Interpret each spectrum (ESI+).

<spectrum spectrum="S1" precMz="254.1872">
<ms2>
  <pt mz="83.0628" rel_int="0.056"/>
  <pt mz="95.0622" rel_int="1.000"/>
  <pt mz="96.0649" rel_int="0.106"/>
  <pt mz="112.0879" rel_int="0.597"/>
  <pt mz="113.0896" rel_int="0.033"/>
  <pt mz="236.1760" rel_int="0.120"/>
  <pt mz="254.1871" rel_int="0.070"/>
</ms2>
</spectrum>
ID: Ion formula C13H24N3O2+; adduct and structure open. This scan alone may not settle the call. Some main peaks are unassigned, so the spectrum may be mixed. Observed at 1.2 min.

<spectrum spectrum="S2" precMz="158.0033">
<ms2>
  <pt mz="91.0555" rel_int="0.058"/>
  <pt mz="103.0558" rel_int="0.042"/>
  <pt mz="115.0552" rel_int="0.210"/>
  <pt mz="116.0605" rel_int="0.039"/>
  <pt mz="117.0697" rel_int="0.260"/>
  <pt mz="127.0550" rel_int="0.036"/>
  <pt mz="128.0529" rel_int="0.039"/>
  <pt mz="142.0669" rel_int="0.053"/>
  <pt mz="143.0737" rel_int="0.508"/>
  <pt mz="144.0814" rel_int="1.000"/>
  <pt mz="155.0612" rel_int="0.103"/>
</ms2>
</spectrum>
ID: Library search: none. No confident formula. Observed at 1.2 min.

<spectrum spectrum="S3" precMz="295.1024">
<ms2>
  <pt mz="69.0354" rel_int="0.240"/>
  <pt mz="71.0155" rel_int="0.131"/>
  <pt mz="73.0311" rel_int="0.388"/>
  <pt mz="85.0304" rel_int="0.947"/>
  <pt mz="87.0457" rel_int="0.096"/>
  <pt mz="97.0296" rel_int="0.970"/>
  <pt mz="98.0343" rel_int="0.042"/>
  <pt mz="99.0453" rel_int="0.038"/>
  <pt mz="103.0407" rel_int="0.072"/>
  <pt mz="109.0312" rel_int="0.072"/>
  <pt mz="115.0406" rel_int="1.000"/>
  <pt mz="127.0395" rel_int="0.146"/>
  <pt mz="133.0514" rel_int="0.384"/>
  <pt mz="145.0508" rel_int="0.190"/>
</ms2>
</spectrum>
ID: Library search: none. No confident formula. Small ions: 115.0406 C5H7O3+, 97.0296 C5H5O2+. Observed at 4.0 min.

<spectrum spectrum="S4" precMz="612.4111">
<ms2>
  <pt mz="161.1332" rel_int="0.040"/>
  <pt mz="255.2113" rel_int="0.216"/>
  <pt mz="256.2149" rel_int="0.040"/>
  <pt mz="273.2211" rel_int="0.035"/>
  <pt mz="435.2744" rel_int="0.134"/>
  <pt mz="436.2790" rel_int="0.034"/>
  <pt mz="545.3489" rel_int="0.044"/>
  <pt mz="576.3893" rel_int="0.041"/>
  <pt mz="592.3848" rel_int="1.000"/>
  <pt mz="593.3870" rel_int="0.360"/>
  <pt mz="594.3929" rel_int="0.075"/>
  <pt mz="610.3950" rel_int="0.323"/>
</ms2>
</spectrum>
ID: Tentative composition C33H58NO9+. Observed at 4.1 min.

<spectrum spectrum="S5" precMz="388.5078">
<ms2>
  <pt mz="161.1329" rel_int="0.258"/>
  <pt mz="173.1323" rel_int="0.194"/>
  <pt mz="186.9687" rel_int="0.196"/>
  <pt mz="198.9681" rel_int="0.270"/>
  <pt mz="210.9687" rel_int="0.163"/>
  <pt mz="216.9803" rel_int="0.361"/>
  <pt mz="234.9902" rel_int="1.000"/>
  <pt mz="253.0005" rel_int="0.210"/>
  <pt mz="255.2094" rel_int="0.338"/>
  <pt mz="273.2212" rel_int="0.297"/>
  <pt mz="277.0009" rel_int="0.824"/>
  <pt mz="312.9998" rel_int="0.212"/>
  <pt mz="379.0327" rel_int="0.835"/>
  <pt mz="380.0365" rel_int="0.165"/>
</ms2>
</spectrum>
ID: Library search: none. No confident formula. Small ions: 161.1329 C12H17+. Observed at 4.2 min.

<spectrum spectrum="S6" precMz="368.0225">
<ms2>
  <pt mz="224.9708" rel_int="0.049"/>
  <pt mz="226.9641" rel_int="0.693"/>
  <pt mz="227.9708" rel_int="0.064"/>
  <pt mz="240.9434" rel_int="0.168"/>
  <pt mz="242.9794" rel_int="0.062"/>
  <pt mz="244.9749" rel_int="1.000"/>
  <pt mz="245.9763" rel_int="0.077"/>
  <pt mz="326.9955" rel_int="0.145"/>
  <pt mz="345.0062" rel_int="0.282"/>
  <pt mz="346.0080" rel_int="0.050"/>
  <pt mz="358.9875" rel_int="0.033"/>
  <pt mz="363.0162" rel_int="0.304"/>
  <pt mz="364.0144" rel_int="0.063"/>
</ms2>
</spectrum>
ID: Likely inorganic or metal-containing ion. Observed at 4.8 min.

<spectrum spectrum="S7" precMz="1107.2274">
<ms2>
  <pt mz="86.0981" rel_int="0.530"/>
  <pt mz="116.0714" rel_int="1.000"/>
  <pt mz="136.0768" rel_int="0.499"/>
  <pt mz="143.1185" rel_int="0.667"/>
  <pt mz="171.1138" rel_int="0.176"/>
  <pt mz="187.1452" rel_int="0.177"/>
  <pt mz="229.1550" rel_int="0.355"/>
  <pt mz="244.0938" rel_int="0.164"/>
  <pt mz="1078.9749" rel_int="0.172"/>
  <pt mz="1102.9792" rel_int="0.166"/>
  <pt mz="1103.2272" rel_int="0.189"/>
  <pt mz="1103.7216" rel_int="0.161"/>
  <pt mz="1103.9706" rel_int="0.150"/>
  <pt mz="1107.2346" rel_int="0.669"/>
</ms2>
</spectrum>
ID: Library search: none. No confident formula. Small ions: 136.0768 C8H10NO+, 116.0714 C5H10NO2+. Often a marker: 136.0768 (tyrosine immonium); isomers are possible. Observed at 5.3 min.

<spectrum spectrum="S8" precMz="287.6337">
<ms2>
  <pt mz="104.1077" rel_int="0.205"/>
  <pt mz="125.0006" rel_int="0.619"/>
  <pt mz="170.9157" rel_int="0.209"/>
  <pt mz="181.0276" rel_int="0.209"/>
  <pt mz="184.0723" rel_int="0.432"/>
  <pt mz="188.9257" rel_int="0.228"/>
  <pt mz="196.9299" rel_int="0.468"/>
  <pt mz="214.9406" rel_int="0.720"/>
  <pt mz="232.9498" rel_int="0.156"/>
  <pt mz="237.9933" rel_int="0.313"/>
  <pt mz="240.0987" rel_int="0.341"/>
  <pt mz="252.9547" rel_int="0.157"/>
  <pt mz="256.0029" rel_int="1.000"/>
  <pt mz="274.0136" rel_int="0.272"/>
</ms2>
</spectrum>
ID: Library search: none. No confident formula. Observed at 6.7 min.

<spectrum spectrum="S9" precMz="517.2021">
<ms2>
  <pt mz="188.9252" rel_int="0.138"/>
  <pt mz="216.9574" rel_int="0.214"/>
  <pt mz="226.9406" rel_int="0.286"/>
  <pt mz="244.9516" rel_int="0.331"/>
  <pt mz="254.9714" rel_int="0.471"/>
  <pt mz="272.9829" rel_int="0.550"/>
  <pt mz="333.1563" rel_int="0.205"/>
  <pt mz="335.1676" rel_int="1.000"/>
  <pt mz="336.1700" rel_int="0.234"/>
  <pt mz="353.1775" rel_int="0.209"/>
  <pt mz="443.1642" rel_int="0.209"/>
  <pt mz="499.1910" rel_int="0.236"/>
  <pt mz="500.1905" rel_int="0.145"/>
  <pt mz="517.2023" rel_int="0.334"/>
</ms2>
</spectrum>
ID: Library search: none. Tentative formulas, best first: C26H33N2O7S+ 0.16. Neutral losses: H2O to 499.1910. Observed at 7.4 min.

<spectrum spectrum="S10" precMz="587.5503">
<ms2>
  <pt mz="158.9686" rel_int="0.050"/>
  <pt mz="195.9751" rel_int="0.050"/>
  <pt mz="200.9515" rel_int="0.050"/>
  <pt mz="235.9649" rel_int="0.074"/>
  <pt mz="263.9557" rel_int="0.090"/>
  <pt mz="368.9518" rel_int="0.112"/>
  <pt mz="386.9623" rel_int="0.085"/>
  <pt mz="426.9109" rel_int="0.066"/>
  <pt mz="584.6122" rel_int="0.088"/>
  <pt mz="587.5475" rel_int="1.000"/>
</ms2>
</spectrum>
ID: Likely inorganic or metal-containing ion. Observed at 10.8 min.

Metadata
Source given for the study: food metagenome
Mass spectrometer: maXis
Study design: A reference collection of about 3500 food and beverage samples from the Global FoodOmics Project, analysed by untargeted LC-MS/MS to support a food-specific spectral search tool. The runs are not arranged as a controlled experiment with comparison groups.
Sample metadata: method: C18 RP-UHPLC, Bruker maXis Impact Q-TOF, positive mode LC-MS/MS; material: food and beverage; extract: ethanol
Title: Global Foodomics dataset 3500
Tags: food
Repository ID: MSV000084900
